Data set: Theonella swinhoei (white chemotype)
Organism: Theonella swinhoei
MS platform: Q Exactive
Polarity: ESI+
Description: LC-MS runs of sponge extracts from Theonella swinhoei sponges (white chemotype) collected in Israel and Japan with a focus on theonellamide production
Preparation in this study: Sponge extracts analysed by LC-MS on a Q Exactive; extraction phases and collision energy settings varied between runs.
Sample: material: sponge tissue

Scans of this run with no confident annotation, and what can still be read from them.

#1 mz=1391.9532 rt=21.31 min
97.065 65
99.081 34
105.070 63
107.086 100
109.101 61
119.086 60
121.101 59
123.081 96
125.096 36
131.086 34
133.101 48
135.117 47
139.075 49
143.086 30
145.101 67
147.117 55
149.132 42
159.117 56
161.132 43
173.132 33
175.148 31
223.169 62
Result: Tentative composition C78H135O20+. Estimated probability 0.76.
Fragment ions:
  97.065 = C6H9O+
  99.081 = C6H11O+
  105.070 = C8H9+
  107.086 = C8H11+
  109.101 = C8H13+
  119.086 = C9H11+
  121.101 = C9H13+
  123.081 = C8H11O+
  125.096 = C8H13O+
  131.086 = C10H11+
  133.101 = C10H13+
  135.117 = C10H15+
  139.075 = C8H11O2+
  143.086 = C11H11+
  145.101 = C11H13+
  147.117 = C11H15+
  149.132 = C11H17+
  159.117 = C12H15+
  161.132 = C12H17+
  173.132 = C13H17+
  175.148 = C13H19+

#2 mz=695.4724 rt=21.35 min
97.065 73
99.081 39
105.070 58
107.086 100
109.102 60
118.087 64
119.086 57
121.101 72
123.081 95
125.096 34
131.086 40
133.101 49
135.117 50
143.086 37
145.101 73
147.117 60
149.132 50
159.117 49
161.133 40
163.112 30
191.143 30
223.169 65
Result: By mass alone: 161.133 C12H17+, 159.117 C12H15+, 149.132 C11H17+, 147.117 C11H15+, 145.101 C11H13+, 143.086 C11H11+, 135.117 C10H15+, 133.101 C10H13+, 131.086 C10H11+, 121.101 C9H13+, 119.086 C9H11+, 118.087 C5H12NO2+, 109.102 C8H13+, 107.086 C8H11+, 105.070 C8H9+, 99.081 C6H11O+, 97.065 C6H9O+.

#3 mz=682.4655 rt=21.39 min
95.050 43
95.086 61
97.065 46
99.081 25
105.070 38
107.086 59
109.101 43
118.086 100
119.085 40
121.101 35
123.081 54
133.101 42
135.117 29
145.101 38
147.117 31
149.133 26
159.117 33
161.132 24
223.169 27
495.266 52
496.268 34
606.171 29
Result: By mass alone: 159.117 C12H15+, 149.133 C11H17+, 147.117 C11H15+, 145.101 C11H13+, 133.101 C10H13+, 121.101 C9H13+, 118.086 C5H12NO2+, 109.101 C8H13+, 107.086 C8H11+, 105.070 C8H9+, 99.081 C6H11O+, 97.065 C6H9O+, 95.086 C7H11+, 95.050 C6H7O+.

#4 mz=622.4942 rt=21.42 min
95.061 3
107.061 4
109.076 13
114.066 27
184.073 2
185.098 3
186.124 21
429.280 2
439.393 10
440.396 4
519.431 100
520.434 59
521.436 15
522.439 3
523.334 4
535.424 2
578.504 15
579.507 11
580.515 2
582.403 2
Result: By mass alone: 114.066 C4H8N3O+, 109.076 C6H9N2+.

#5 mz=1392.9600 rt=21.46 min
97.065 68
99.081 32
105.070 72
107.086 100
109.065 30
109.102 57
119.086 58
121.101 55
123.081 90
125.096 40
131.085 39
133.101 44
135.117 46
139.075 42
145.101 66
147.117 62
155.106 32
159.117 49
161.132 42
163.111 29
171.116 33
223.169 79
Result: Tentative composition C78H135O20+. The selected precursor is its M+1 isotope peak. Estimated probability 0.75.

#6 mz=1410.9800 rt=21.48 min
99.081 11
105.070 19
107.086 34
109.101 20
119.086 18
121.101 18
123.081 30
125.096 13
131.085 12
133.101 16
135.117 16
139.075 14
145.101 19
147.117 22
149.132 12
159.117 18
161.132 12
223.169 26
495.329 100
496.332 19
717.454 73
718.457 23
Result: By mass alone: 135.117 C10H15+, 133.101 C10H13+, 131.085 C10H11+, 121.101 C9H13+, 119.086 C9H11+, 109.101 C8H13+, 107.086 C8H11+, 105.070 C8H9+, 99.081 C6H11O+.

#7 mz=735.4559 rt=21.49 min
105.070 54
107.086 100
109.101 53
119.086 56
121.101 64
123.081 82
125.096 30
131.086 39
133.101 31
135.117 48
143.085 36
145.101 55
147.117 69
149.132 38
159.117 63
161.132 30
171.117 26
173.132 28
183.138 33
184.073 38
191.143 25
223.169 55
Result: By mass alone: 161.132 C12H17+, 149.132 C11H17+, 147.117 C11H15+, 135.117 C10H15+, 133.101 C10H13+, 131.086 C10H11+, 121.101 C9H13+, 119.086 C9H11+, 109.101 C8H13+, 107.086 C8H11+, 105.070 C8H9+.

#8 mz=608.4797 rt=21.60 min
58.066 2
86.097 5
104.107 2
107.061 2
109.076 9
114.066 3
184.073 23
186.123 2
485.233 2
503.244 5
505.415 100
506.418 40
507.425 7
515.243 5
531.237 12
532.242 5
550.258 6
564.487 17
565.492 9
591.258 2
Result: By mass alone: 109.076 C6H9N2+, 86.097 C5H12N+.

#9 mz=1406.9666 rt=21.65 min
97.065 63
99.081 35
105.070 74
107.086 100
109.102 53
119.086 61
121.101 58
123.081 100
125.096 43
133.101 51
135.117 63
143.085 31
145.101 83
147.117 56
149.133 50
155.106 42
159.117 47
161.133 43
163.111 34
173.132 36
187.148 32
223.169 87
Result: Ion C78H136NO20+, likely [M+NH4]+ of C78H132O20; structure open. Estimated probability 0.83.
Fragment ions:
  97.065 = C6H9O+
  99.081 = C6H11O+
  105.070 = C8H9+
  107.086 = C8H11+
  109.102 = C8H13+
  119.086 = C9H11+
  121.101 = C9H13+
  123.081 = C8H11O+
  125.096 = C8H13O+
  133.101 = C10H13+
  135.117 = C10H15+
  143.085 = C11H11+
  145.101 = C11H13+
  147.117 = C11H15+
  149.133 = C11H17+
  155.106 = C9H15O2+
  159.117 = C12H15+
  161.133 = C12H17+
  173.132 = C13H17+
  223.169 = C14H23O2+
Chance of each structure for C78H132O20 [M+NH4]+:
  Swinholide A, COC1CC(C)OC(CCC(C)C(O)C(C)C2OC(=O)C=CC(C)=CCC(O)CC3C=CCC(CC(OC)C(C)C(O)CC(O)C(C)C(C(C)C(O)C(C)CCC4CC(OC)CC(C)O4)OC(=O)C=CC(C)=CCC(O)CC4C=CCC(CC(OC)C(C)C(O)CC(O)C2C)O4)O3)C1, p=0.07
  COC1CC(C)OC(CCC(C)C(O)C(C)C(O)C(C)C2CC(O)C(C)C(OC)CC3CC=CC(CC(O)CC=C(C)C=CC(=O)OC(C(C)CCC4CC(OC)CC(C)O4)C(C)C(O)C(C)C(O)CC(O)C(C)C(OC)CC4CC=CC(CC(O)CC=C(C)C=CC(=O)O2)O4)O3)C1, p=0.04
  other, p=0.89

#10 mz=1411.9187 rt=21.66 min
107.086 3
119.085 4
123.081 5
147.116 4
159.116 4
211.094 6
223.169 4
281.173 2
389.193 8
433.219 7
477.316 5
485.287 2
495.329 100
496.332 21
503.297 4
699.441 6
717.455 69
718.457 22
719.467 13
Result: Tentative composition C78H132NaO20+.
